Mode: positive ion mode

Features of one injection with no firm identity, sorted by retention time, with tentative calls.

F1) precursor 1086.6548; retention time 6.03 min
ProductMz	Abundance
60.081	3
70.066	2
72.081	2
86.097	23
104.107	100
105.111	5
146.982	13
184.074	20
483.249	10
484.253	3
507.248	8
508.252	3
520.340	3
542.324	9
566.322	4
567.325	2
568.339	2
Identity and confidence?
Fragments with one fitting formula: 104.107 C5H14NO+, 86.097 C5H12N+. Formula: undetermined. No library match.

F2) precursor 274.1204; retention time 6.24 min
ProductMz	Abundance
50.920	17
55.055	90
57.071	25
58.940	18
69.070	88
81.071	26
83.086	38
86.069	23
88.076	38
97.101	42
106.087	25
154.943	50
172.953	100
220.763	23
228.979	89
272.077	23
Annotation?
Fragments with one fitting formula: 106.087 C4H12NO2+, 97.101 C7H13+, 88.076 C4H10NO+, 83.086 C6H11+, 81.071 C6H9+, 69.070 C5H9+, 57.071 C4H9+, 55.055 C4H7+. Formula: undetermined. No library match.

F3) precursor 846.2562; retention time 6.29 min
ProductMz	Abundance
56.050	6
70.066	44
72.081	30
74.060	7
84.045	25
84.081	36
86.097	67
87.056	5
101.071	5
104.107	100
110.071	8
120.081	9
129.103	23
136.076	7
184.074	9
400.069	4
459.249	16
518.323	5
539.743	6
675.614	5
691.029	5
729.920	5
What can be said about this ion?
Fragments with one fitting formula: 136.076 C8H10NO+, 129.103 C6H13N2O+, 120.081 C8H10N+, 110.071 C5H8N3+, 104.107 C5H14NO+, 86.097 C5H12N+, 84.081 C5H10N+, 84.045 C4H6NO+, 74.060 C3H8NO+, 72.081 C4H10N+, 70.066 C4H8N+, 56.050 C3H6N+. Formula: undetermined. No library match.

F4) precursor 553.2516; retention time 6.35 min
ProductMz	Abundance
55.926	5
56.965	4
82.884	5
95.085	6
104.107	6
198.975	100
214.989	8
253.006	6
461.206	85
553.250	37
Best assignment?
Fragments with one fitting formula: 104.107 C5H14NO+, 95.085 C7H11+. Formula: undetermined. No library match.

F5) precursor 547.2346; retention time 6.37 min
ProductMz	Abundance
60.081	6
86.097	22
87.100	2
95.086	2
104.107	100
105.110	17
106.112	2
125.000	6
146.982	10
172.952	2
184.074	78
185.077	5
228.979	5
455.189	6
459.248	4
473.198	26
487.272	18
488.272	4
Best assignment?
Fragments with one fitting formula: 104.107 C5H14NO+, 86.097 C5H12N+, 60.081 C3H10N+. Formula: undetermined. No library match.

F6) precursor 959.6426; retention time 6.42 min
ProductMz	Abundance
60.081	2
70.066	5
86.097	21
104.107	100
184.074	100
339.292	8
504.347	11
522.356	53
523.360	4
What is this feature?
Fragments with one fitting formula: 104.107 C5H14NO+, 86.097 C5H12N+. Formula: undetermined. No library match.

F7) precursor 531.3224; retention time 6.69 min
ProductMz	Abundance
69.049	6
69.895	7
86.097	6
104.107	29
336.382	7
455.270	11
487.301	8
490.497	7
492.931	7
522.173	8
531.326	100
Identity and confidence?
Fragments with one fitting formula: 104.107 C5H14NO+, 86.097 C5H12N+. Formula: undetermined. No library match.

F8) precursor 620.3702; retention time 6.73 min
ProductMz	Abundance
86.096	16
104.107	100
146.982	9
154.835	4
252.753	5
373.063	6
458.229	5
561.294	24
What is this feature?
Tentatively the lipid LPC 24:5 (C32H56NO7P, [M+Na]+). Estimated probability 0.70.
Peaks:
561.294 C29H47NaO7P+ (C3H9N lost)
146.982 C2H5NaO4P+
104.107 C5H14NO+
86.096 C5H12N+

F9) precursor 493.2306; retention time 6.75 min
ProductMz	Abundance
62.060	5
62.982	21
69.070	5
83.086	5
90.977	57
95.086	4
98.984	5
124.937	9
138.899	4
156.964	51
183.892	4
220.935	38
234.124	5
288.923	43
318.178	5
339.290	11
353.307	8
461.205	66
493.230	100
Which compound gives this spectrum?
Losses from the precursor: CH4O to 461.205. Fragments with one fitting formula: 95.086 C7H11+, 83.086 C6H11+, 69.070 C5H9+, 62.060 C2H8NO+. Formula: undetermined. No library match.

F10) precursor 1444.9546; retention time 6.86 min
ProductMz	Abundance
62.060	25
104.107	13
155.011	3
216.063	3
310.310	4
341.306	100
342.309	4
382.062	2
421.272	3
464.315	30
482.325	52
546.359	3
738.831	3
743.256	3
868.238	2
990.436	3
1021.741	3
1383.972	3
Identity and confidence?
Fragments with one fitting formula: 104.107 C5H14NO+, 62.060 C2H8NO+. Formula: undetermined. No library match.

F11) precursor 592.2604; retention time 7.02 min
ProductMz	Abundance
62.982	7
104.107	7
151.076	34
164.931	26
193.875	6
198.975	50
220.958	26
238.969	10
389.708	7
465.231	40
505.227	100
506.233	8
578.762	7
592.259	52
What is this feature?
Fragments with one fitting formula: 151.076 C9H11O2+, 104.107 C5H14NO+. Formula: undetermined. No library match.

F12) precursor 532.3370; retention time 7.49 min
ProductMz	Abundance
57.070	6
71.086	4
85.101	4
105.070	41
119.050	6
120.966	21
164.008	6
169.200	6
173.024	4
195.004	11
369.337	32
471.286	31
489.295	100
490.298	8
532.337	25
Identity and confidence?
Tentatively the lipid LPE 20:0 (C25H52NO7P, [M+Na]+). Estimated probability 0.65.
Peaks:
532.337 C25H52NNaO7P+ (precursor)
489.295 C23H47NaO7P+ (C2H5N lost)
471.286 C23H45NaO6P+ (C2H7NO lost)
369.337 C23H45O3+
195.004 C3H9NaO6P+
164.008 C2H8NNaO4P+
119.050 C8H7O+
105.070 C8H9+
85.101 C6H13+
71.086 C5H11+
57.070 C4H9+

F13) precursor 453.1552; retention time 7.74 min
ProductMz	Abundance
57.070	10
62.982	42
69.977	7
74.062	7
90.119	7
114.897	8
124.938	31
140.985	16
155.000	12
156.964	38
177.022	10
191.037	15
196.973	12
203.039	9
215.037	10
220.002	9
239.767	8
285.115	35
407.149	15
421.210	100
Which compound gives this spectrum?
Losses from the precursor: CH2O2 to 407.149. Fragments with one fitting formula: 57.070 C4H9+. Formula: undetermined. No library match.

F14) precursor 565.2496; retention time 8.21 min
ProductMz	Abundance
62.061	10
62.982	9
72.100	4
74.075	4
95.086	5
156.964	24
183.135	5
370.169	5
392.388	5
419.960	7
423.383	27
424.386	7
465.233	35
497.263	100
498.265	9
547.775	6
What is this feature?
Fragments with one fitting formula: 95.086 C7H11+, 62.061 C2H8NO+. Formula: undetermined. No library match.
